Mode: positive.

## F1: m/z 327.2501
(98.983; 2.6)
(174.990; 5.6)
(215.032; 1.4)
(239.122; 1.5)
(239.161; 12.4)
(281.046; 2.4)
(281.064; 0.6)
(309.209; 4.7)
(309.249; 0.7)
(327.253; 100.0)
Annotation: The ion is C17H36NaO4+. Another ion of the same compound would help confirm this. Retention time: 21.4 min.

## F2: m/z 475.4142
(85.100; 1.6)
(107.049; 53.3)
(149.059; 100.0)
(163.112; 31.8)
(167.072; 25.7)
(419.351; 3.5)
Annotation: [M+H]+ of C31H54O3; a weak lead is octadecyl 3-(3-tert-butyl-4-hydroxyphenyl)propanoate, CCCCCCCCCCCCCCCCCCOC(=O)CCc1ccc(O)c(C(C)(C)C)c1 or something close to it. Likely class: Fatty Acyls. Estimated probability 0.52. Retention time: 29.2 min.
Annotated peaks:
  107.049 = C7H7O+
  149.059 = C9H9O2+
  163.112 = C11H15O+
  167.072 = C9H11O3+
Structure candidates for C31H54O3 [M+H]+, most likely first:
  octadecyl 3-(3-tert-butyl-4-hydroxyphenyl)propanoate, CCCCCCCCCCCCCCCCCCOC(=O)CCc1ccc(O)c(C(C)(C)C)c1 0.41
  tetradecyl 3-(3,5-ditert-butyl-4-hydroxyphenyl)propanoate, CCCCCCCCCCCCCCOC(=O)CCc1cc(C(C)(C)C)c(O)c(C(C)(C)C)c1 0.04
  something else 0.55

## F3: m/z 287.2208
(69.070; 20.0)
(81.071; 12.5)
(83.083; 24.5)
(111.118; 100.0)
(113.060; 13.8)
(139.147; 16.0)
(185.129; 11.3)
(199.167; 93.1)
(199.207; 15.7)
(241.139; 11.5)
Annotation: Likely 2,2,4-Trimethyl-1,3-pentadienol diisobutyrate, CC(C)C(=O)OCC(C)(C)C(OC(=O)C(C)C)C(C)C or a close isomer (C16H30O4, [M+H]+). Likely class: Carboxylic acids and derivatives. Estimated probability 0.74. Retention time: 20.1 min.
Annotated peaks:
  69.070 = C5H9+
  81.071 = C6H9+
  111.118 = C8H15+
  113.060 = C6H9O2+
  139.147 = C10H19+
  199.207 = C13H27O+
Structure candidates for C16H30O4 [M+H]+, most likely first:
  2,2,4-Trimethyl-1,3-pentadienol diisobutyrate, CC(C)C(=O)OCC(C)(C)C(OC(=O)C(C)C)C(C)C 0.37
  2,4,4-trimethylpentane-1,3-diyl bis(2-methylpropanoate), CC(C)C(=O)OCC(C)C(OC(=O)C(C)C)C(C)(C)C 0.06
  (3-butanoyloxy-2,2,4-trimethylpentyl) butanoate, CCCC(=O)OCC(C)(C)C(OC(=O)CCC)C(C)C 0.04
  something else 0.53

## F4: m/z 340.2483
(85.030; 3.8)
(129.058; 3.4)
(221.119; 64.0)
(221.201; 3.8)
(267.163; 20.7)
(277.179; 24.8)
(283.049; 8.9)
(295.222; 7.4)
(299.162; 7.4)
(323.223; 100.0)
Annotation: Ion formula probably C19H34NO4+. Another ion of the same compound would help confirm this. Estimated probability 0.85. Retention time: 21.8 min.
Annotated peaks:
  267.163 = C15H23O4+
  277.179 = C17H25O3+
  323.223 = C19H31O4+

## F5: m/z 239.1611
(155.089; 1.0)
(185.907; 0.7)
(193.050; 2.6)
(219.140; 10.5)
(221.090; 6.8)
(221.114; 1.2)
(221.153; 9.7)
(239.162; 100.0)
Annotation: Ion formula probably C12H24NaO3+. Another ion of the same compound would help confirm this. Retention time: 20.1 min.

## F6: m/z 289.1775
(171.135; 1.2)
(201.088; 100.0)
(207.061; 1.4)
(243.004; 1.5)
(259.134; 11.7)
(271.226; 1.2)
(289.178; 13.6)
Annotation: Ion formula probably C16H26NaO3+. Another ion of the same compound would help confirm this. Estimated probability 0.64. Retention time: 20.6 min.
Annotated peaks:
  201.088 = C11H14NaO2+
  259.134 = C14H20NaO3+
  289.178 = C16H26NaO3+ (precursor)

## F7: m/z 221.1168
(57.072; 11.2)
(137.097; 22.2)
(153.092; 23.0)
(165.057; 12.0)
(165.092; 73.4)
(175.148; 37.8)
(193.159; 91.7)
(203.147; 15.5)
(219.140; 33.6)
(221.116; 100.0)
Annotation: Ion formula probably C13H17O3+. Retention time: 21.3 min.

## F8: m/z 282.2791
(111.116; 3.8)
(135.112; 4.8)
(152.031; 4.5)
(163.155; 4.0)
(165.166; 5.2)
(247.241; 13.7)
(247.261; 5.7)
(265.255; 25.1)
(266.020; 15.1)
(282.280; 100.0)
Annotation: C18H36NO+; most likely C18H35NO as [M+H]+. No structure assigned. Estimated probability 0.83. Retention time: 23.4 min.
Annotated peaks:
  111.116 = C8H15+
  165.166 = C12H21+
  247.241 = C18H31+
  265.255 = C18H33O+
  282.280 = C18H36NO+ (precursor)

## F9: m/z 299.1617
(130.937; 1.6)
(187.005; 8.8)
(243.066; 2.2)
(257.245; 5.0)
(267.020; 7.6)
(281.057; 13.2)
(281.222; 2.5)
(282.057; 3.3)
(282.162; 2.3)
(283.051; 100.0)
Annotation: The ion is C17H24NaO3+. Another ion of the same compound would help confirm this. Much of the strong signal is not assigned to this ion. Retention time: 21.5 min.

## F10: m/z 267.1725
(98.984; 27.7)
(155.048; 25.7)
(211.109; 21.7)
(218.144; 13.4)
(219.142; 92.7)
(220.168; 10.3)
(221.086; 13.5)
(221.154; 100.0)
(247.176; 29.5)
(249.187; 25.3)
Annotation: The ion is C12H28O4P+. Much of the strong signal is not assigned to this ion. Retention time: 20.5 min.

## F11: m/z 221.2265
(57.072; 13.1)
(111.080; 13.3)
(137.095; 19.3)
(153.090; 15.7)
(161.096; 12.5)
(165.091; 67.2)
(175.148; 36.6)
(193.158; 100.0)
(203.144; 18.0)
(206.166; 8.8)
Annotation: Ion formula probably C16H29+. The call may need more than this one scan. Retention time: 24.1 min.

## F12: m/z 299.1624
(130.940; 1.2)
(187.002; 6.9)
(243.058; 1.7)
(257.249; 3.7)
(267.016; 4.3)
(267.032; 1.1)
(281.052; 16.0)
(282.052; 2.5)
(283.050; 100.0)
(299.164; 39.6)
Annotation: The ion is C17H24NaO3+. Another ion of the same compound would help confirm this. Much of the strong signal is not assigned to this ion. Retention time: 21.6 min.

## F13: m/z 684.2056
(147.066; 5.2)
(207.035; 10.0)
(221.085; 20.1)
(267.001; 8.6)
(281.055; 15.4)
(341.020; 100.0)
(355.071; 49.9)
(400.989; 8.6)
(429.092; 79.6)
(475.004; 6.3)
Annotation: Reads as siloxane background ion. Estimated probability 0.95. Retention time: 28.2 min.

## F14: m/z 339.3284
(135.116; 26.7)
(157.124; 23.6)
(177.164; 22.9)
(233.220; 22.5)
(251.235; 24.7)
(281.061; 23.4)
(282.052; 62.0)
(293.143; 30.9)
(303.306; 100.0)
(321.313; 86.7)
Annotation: Ion formula probably C22H43O2+. Retention time: 26.4 min.

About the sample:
Sample origin: Aspergillus sydowii
Mass spectrometer: TripleTOF 5600
This injection: treatment: 5.13 M NaCl; time: 4 days; material: culture supernatant; method: TripleTOF 5600+ positive, Phenyl-Hexyl nanoLC; strain: EXF-12860
Dataset: Untargeted Metabolomics of cell-free extracts from Aspergillus sydowii grown under low- and high-salt conditions
Accession: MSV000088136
